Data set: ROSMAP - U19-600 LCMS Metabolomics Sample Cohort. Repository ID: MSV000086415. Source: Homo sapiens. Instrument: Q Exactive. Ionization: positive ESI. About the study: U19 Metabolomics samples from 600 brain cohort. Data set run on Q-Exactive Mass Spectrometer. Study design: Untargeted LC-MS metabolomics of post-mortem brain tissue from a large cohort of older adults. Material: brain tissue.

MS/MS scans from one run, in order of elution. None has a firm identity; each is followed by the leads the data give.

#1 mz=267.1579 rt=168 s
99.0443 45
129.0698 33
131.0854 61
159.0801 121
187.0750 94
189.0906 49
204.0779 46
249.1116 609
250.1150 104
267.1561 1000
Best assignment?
Low-mass fragments fit 131.0854 C10H11+, 99.0443 C5H7O2+.

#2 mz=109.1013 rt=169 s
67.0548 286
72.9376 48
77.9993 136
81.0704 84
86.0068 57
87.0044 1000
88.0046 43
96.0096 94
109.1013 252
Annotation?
The ion is C8H13+. This scan alone may not settle the call. Some main peaks are unassigned, so the spectrum may be mixed.

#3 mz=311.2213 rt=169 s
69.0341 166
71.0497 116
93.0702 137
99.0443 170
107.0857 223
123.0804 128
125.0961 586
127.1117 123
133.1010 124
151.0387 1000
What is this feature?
Ion C18H31O4+, likely [M+H]+ of C18H30O4; structure open. Estimated probability 0.74.
Peak formulas, by exact mass: 69.0341 C4H5O+; 71.0497 C4H7O+; 93.0702 C7H9+; 99.0443 C5H7O2+; 107.0857 C8H11+; 123.0804 C8H11O+; 125.0961 C8H13O+; 127.1117 C8H15O+; 133.1010 C10H13+; 151.0387 C8H7O3+

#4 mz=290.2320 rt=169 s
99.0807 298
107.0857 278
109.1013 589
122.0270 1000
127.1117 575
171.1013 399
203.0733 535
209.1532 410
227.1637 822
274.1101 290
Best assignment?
Ion C15H32NO4+, likely [M+NH4]+ of C15H28O4; structure open. Estimated probability 0.83.
Peak formulas, by exact mass: 99.0807 C6H11O+; 107.0857 C8H11+; 109.1013 C8H13+; 127.1117 C8H15O+; 209.1532 C13H21O2+ (C2H11NO2 lost); 227.1637 C13H23O3+ (C2H9NO lost)

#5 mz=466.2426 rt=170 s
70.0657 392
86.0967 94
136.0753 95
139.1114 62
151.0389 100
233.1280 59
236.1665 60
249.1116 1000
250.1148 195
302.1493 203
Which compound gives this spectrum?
Tentative composition C24H36NO8+. This scan alone may not settle the call. Estimated probability 0.82.
Peak formulas, by exact mass: 139.1114 C9H15O+; 151.0389 C8H7O3+; 249.1116 C14H17O4+

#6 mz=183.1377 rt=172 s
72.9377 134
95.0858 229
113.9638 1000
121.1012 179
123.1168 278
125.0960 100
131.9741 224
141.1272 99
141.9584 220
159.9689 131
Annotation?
Ion C11H19O2+, likely [M+H]+ of C11H18O2; structure open. Some main peaks are unassigned, so the spectrum may be mixed.

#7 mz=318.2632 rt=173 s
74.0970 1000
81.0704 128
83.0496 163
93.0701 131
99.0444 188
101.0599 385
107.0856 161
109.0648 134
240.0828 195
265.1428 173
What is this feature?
Tentative composition C17H36NO4+. Estimated probability 0.78.
Peak formulas, by exact mass: 81.0704 C6H9+; 83.0496 C5H7O+; 93.0701 C7H9+; 99.0444 C5H7O2+; 101.0599 C5H9O2+; 107.0856 C8H11+; 109.0648 C7H9O+

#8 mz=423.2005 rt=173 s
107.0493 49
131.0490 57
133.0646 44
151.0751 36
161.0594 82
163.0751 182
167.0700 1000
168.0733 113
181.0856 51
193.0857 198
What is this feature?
[M+H]+ of C22H30O8; best candidate, uncertain: 5,5'-Dimethoxysecoisolariciresinol, COc1cc(CC(CO)C(CO)Cc2cc(OC)c(O)c(OC)c2)cc(OC)c1O. Class: Dibenzylbutane lignans. Estimated probability 0.56.
Peak formulas, by exact mass: 107.0493 C7H7O+; 131.0490 C9H7O+; 133.0646 C9H9O+; 161.0594 C10H9O2+; 163.0751 C10H11O2+; 167.0700 C9H11O3+; 181.0856 C10H13O3+; 193.0857 C11H13O3+
Possible structures for C22H30O8 [M+H]+ (probability): 5,5'-Dimethoxysecoisolariciresinol, COc1cc(CC(CO)C(CO)Cc2cc(OC)c(O)c(OC)c2)cc(OC)c1O (0.56); COc1cc(CC(O)C(O)CC(O)CCc2cc(OC)c(O)c(OC)c2)ccc1O (0.04); something else (0.40)
